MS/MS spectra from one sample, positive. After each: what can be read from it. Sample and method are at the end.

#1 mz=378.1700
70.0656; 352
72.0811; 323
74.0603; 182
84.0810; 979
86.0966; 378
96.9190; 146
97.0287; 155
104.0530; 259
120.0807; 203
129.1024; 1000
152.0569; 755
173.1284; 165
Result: Small ions: 129.1024 C6H13N2O+, 120.0807 C8H10N+, 97.0287 C5H5O2+, 86.0966 C5H12N+, 84.0810 C5H10N+, 74.0603 C3H8NO+, 72.0811 C4H10N+, 70.0656 C4H8N+. Elutes at 0.5 min.

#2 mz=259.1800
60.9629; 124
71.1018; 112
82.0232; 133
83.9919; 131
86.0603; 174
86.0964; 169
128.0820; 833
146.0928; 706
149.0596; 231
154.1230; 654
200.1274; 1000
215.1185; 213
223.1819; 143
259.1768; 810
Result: Small ions: 154.1230 C9H16NO+, 86.0964 C5H12N+, 86.0603 C4H8NO+. Elutes at 1.7 min.

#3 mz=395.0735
95.0854; 63 <C7H11+>
97.0649; 91 <C6H9O+>
105.0702; 104 <C8H9+>
126.0032; 67
238.0385; 85
249.1636; 98
377.2890; 114
395.0739; 1000 <precursor>
Result: Ion formula probably C19H16NaO8+. A better scan would help confirm this. Elutes at 3.4 min.
Chance of each structure for C19H16O8 [M+Na]+: COc1c2c(cc3ccc(=O)oc13)OC(c1ccc(O)c(O)c1)C(CO)O2, p=0.18 | other, p=0.82

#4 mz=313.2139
95.0856; 136 <C7H11+>
119.0857; 1000 <C9H11+>
121.1012; 84 <C9H13+>
133.1013; 927 <C10H13+>
145.1013; 248 <C11H13+>
157.1014; 443 <C12H13+>
159.1171; 241 <C12H15+>
171.1169; 442 <C13H15+>
173.1327; 119 <C13H17+>
185.1327; 189 <C14H17+>
199.1480; 177 <C15H19+>
213.1642; 83 <C16H21+>
277.1945; 80 <C21H25+ loss of 2 H2O>
313.2163; 821 <precursor>
Result: Ion formula probably C21H29O2+. Elutes at 4.7 min.

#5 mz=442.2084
81.0701; 73 <C6H9+>
95.0858; 106 <C7H11+>
107.0856; 79 <C8H11+>
109.1012; 75 <C8H13+>
130.0647; 94 <C9H8N+>
147.1166; 77 <C11H15+>
149.0959; 74 <C10H13O+>
173.1324; 69 <C13H17+>
188.0685; 170 <C9H11NNaO2+>
202.0837; 365 <C10H13NNaO2+>
313.1524; 259 <C16H22N2NaO3+>
317.1259; 409 <C18H18N2NaO2+>
325.1512; 197 <C17H22N2NaO3+>
442.2094; 1000 <precursor>
Result: Ion formula probably C25H29N3NaO3+. Elutes at 4.8 min.

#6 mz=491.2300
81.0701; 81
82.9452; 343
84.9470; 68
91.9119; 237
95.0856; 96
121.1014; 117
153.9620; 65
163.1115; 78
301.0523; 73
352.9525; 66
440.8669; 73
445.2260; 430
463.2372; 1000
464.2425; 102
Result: Neutral losses: CO to 463.2372, CH2O2 to 445.2260. Small ions: 121.1014 C9H13+, 95.0856 C7H11+, 81.0701 C6H9+. Elutes at 4.8 min.

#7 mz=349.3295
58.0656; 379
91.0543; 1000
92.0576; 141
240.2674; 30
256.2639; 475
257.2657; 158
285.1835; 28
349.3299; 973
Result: Likely formula C23H42NO ([M]+, ion C23H42NO+). The selected precursor is its M+1 isotope peak. Elutes at 5.0 min.

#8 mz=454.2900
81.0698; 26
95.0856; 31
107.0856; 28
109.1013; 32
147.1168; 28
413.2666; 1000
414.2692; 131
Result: Ranked ion formulas (unconfirmed): C23H40N3O6+, score 0.16. Elutes at 5.3 min.

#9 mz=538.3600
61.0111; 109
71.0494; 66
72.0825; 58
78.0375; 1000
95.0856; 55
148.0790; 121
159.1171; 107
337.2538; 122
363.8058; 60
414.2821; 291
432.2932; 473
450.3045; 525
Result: Small ions: 159.1171 C12H15+, 95.0856 C7H11+, 71.0494 C4H7O+. Elutes at 5.5 min.

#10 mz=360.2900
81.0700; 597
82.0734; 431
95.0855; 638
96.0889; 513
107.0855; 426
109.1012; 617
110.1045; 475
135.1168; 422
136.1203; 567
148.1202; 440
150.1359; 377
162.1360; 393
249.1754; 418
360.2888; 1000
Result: Small ions: 135.1168 C10H15+, 109.1012 C8H13+, 107.0855 C8H11+, 95.0855 C7H11+, 81.0700 C6H9+. Ranked ion formulas (unconfirmed): C23H38NO2+, score 0.13. Elutes at 5.8 min.

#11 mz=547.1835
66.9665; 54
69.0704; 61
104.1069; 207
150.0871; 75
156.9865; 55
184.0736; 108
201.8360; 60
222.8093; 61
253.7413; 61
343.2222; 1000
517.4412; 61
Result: Small ions: 104.1069 C5H14NO+, 69.0704 C5H9+. Elutes at 6.6 min.

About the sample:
Organism: Rattus norvegicus
MS platform: Q Exactive
Study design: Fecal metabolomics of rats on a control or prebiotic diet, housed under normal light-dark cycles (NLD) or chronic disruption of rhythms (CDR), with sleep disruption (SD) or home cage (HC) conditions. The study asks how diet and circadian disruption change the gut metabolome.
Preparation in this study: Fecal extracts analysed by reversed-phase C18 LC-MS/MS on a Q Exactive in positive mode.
Run details: treatment: control diet; setting: normal light-dark cycle; material: feces
Data set: ONR Primary - Rat - fecal
